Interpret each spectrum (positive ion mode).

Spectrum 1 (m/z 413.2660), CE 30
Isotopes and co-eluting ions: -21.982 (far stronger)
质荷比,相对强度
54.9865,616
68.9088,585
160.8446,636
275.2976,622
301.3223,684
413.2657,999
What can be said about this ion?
Best ion formula, uncertain: C24H38NaO4+. This scan alone may not settle the call. Some main peaks are unassigned, so the spectrum may be mixed. RT 21.6 min.

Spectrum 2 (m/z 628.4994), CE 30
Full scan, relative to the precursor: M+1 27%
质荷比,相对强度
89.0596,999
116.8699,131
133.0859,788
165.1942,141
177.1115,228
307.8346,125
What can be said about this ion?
Tentatively CCCCCCCCCCCCCCOCCOCCOCCOCCOCCOCCOCCOCCOCCO or a related isomer (C32H66O10, [M+NH4]+). Class: Organooxygen compounds. RT 21.6 min.
Chance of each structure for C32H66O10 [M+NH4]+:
CCCCCCCCCCCCCCOCCOCCOCCOCCOCCOCCOCCOCCOCCO, p=0.64
something else, p=0.36
Peak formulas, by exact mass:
89.0596 C4H9O2+
133.0859 C6H13O3+
177.1115 C8H17O4+

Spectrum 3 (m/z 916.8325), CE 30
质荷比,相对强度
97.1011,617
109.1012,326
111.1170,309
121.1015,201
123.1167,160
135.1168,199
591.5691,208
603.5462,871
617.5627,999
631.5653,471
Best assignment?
Ion formula C58H110NO6+; adduct and structure open. The spectrum may be mixed. RT 21.6 min.
Peak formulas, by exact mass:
97.1011 C7H13+
109.1012 C8H13+
111.1170 C8H15+
121.1015 C9H13+
123.1167 C9H15+
135.1168 C10H15+
591.5691 C39H75O3+
631.5653 C41H75O4+

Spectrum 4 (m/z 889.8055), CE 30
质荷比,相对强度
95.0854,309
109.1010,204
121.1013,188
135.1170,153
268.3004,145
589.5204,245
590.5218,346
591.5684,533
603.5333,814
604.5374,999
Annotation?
Ion formula C56H106NO6+; adduct and structure open. Class: Glycerolipids. The selected precursor is its M+1 isotope peak. The spectrum may be mixed. RT 21.6 min.

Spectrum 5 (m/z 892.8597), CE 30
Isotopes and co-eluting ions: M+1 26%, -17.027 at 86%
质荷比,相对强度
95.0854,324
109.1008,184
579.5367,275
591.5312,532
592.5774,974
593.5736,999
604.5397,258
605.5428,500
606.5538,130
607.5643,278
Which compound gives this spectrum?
Ion formula C57H112NO5+; adduct and structure open. Class: Glycerolipids. The selected precursor is its M+2 isotope peak. RT 21.6 min.

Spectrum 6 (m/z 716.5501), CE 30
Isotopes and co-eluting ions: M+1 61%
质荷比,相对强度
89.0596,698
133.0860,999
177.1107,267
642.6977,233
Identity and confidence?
Ion C36H78NO12+, likely [M+NH4]+ of C36H74O12; structure open. Class: Organooxygen compounds. This scan alone may not settle the call. RT 21.6 min.
Chance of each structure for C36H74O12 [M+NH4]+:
CCCCCCCCCCCCCCOCCOCCOCCOCCOCCOCCOCCOCCOCCOCCOCCO, p=0.25
something else, p=0.75
Peak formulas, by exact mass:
89.0596 C4H9O2+
133.0860 C6H13O3+

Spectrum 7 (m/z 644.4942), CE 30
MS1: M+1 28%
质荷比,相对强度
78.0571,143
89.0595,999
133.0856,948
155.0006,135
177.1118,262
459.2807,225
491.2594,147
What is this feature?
Ion C32H70NO11+, likely [M+NH4]+ of C32H66O11; structure open. RT 21.6 min.
Chance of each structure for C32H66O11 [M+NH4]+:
CCCCCCCCCCCCOCCOCCOCCOCCOCCOCCOCCOCCOCCOCCO, p=0.37
CC(C)CC(C)CC(CC(C)C)OCCOCCOCCOCCOCCOCCOCCOCCOCCOCCO, p=0.06
CCCCCCCCCCC(C)OCCOCCOCCOCCOCCOCCOCCOCCOCCOCCO (in silico), p=0.04
something else, p=0.53
Peak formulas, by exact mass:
89.0595 C4H9O2+
133.0856 C6H13O3+
177.1118 C8H17O4+

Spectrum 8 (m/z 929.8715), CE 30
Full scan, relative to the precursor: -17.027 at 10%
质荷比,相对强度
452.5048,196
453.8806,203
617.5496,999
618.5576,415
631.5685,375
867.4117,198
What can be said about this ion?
Best ion formula, uncertain: C60H114NO5+. RT 21.6 min.

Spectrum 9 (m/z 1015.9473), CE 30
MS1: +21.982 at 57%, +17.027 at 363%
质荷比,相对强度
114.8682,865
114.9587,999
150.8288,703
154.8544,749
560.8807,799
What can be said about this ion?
Best ion formula, uncertain: C65H124NO6+. The selected precursor is its M+1 isotope peak. RT 21.6 min.

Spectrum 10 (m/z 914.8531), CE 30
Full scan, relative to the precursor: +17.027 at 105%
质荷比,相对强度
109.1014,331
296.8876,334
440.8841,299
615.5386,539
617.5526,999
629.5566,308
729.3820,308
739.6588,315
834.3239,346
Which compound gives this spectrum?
Best ion formula, uncertain: C59H112NO5+. This scan alone may not settle the call. RT 21.6 min.

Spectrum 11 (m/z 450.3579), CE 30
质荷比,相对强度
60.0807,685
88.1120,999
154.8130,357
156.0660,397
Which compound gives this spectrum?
Ion formula C27H48NO4+; adduct and structure open. This scan alone may not settle the call. The spectrum may be mixed. RT 21.6 min.
Peak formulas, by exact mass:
60.0807 C3H10N+
88.1120 C5H14N+
156.0660 C7H10NO3+

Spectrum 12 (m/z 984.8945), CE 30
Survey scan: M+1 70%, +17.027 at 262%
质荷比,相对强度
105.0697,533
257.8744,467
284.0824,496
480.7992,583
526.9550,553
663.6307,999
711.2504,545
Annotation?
Best ion formula, uncertain: C63H118NO6+. Some main peaks are unassigned, so the spectrum may be mixed. RT 21.6 min.

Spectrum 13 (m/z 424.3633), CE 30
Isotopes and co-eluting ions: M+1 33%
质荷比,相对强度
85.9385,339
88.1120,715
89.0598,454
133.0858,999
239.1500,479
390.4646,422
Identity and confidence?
Ion formula C22H50NO6+; adduct and structure open. This scan alone may not settle the call. RT 21.6 min.

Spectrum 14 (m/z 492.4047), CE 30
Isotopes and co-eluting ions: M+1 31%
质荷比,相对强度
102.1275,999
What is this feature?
Best ion formula, uncertain: C30H54NO4+. RT 21.6 min.
Peak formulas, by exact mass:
102.1275 C6H16N+

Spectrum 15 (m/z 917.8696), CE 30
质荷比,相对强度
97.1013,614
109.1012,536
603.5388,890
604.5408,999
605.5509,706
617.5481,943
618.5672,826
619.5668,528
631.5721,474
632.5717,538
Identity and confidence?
Best ion formula, uncertain: C59H114NO5+. RT 21.6 min.

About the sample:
Organism or sample type: Caenorhabditis elegans
Instrument: Thermo Orbitrap ID-X Tribrid
Medium: NGM plates with OP50, 51 mM NaCl
Material: whole worms (day 1 adults)
Time: day 1 adult
Genotype: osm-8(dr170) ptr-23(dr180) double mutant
Method: positive mode lipidomics, C18
Sample: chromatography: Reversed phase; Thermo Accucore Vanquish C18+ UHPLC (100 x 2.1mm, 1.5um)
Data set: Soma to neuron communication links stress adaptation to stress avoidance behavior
